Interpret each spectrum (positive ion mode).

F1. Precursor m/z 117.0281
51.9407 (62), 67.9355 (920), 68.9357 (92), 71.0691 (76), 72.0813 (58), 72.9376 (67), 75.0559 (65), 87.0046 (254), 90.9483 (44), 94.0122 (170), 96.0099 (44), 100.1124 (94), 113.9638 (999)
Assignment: No formula scored well. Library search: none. Retention 12.2 min.

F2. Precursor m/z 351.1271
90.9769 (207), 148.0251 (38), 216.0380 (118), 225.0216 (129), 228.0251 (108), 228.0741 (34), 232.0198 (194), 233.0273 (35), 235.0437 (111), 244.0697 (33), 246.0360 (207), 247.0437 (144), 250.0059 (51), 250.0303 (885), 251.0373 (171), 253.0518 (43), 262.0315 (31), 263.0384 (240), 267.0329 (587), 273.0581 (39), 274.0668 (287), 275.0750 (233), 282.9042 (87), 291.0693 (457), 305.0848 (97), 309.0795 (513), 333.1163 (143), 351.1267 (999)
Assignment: Likely Prodiamine, CCCN(CCC)c1c([N+](=O)[O-])cc(C(F)(F)F)c(N)c1[N+](=O)[O-] (C13H17F3N4O4, [M+H]+). Class: Benzene and substituted derivatives. Retention 7.0 min.
Peak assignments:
  232.0198: C7H3F3N4O2+•
  246.0360: C8H5F3N4O2+•
  247.0437: C8H6F3N4O2+
  250.0303: C7H5F3N4O3+•
  263.0384: C8H6F3N4O3+
  267.0329: C7H6F3N4O4+
  274.0668: C10H9F3N4O2+•
  275.0750: C10H10F3N4O2+
  291.0693: C10H10F3N4O3+
  305.0848: C11H12F3N4O3+
  333.1163: C13H16F3N4O3+
  351.1267: C13H18F3N4O4+ (precursor)
Chance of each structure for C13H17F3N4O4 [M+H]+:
  0.82 Prodiamine, CCCN(CCC)c1c([N+](=O)[O-])cc(C(F)(F)F)c(N)c1[N+](=O)[O-]
  0.03 CCCN(CCC)c1cc([N+](=O)[O-])c([N+](=O)[O-])c(C(F)(F)F)c1N
  0.03 CCCN(CCC)c1c(C(F)(F)F)cc([N+](=O)[O-])c(N)c1[N+](=O)[O-]
  0.12 other

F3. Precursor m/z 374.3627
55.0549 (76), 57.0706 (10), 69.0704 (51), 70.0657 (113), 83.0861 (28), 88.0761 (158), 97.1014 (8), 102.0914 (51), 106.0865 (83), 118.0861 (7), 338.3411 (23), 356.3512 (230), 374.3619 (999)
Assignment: C22H48NO3+; most likely C22H47NO3 as [M+H]+. No structure assigned. Class: Organonitrogen compounds. Retention 5.4 min.
Peak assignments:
  55.0549: C4H7+
  57.0706: C4H9+
  69.0704: C5H9+
  70.0657: C4H8N+
  83.0861: C6H11+
  88.0761: C4H10NO+
  102.0914: C5H12NO+
  106.0865: C4H12NO2+
  338.3411: C22H44NO+
  374.3619: C22H48NO3+ (precursor)
Chance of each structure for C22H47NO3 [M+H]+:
  0.30 1-[bis(2-hydroxyethyl)amino]octadecan-2-ol, CCCCCCCCCCCCCCCCC(O)CN(CCO)CCO
  0.03 CCCCCCC(O)CCCCCCCCCCCN(CCO)CCO (in silico)
  0.67 other

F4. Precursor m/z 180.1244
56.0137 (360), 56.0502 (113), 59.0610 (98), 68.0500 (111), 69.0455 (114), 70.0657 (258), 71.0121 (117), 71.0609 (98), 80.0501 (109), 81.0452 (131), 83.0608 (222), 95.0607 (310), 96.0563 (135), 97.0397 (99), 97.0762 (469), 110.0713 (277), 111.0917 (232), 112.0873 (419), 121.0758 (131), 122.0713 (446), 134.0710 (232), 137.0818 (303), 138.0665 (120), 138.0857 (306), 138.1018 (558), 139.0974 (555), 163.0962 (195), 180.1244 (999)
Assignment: Ion formula C8H14N5+; adduct and structure open. Retention 11.9 min.
Peak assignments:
  56.0502: C3H6N+
  59.0610: C2H7N2+
  68.0500: C4H6N+
  69.0455: C3H5N2+
  70.0657: C4H8N+
  71.0609: C3H7N2+
  80.0501: C5H6N+
  81.0452: C4H5N2+
  83.0608: C4H7N2+
  95.0607: C5H7N2+
  96.0563: C4H6N3+
  97.0762: C5H9N2+
  110.0713: C5H8N3+
  111.0917: C6H11N2+
  112.0873: C5H10N3+
  121.0758: C7H9N2+
  122.0713: C6H8N3+
  134.0710: C7H8N3+
  137.0818: C6H9N4+
  139.0974: C6H11N4+
  180.1244: C8H14N5+ (precursor)

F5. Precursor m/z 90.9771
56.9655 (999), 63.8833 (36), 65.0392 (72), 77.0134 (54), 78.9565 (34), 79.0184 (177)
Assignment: No formula scored well. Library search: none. Retention 4.4 min.

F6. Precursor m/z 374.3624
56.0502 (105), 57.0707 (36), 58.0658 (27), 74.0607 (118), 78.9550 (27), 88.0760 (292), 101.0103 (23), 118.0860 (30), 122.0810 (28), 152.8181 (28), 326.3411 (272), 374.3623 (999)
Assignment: [M+H]+ of C22H47NO3; a weak lead is N,N-bis(2-hydroxyethyl)octadecan-1-amine oxide, CCCCCCCCCCCCCCCCCC[N+]([O-])(CCO)CCO or something close to it. Class: Organonitrogen compounds. Retention 7.2 min.
Peak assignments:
  56.0502: C3H6N+
  57.0707: C4H9+
  58.0658: C3H8N+
  74.0607: C3H8NO+
  88.0760: C4H10NO+
  118.0860: C5H12NO2+
  122.0810: C4H12NO3+
  326.3411: C21H44NO+
  374.3623: C22H48NO3+ (precursor)
Chance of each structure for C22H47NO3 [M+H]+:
  0.58 N,N-bis(2-hydroxyethyl)octadecan-1-amine oxide, CCCCCCCCCCCCCCCCCC[N+]([O-])(CCO)CCO
  0.42 other

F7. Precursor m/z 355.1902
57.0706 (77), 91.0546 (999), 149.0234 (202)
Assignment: [M+H]+ of C22H26O4; a weak lead is 2-O-benzyl 1-O-heptyl benzene-1,2-dicarboxylate, CCCCCCCOC(=O)c1ccccc1C(=O)OCc1ccccc1 or something close to it. Retention 7.7 min.
Peak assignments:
  57.0706: C4H9+
  91.0546: C7H7+
  149.0234: C8H5O3+
Chance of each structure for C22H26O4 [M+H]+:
  0.30 1-O-benzyl 2-O-(2-ethylpentyl) benzene-1,2-dicarboxylate, CCCC(CC)COC(=O)c1ccccc1C(=O)OCc1ccccc1
  0.19 2-O-benzyl 1-O-heptyl benzene-1,2-dicarboxylate, CCCCCCCOC(=O)c1ccccc1C(=O)OCc1ccccc1
  0.51 other

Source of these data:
Acquired on: Q Exactive Plus
Method: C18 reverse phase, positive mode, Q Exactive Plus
Setting: city: Blue Springs
State: MO
Extract: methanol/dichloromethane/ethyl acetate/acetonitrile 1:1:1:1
Material: backyard soil
Study: Universtiy of Oklahoma USA soils 2019
Tags: soil, citizen science
Accession: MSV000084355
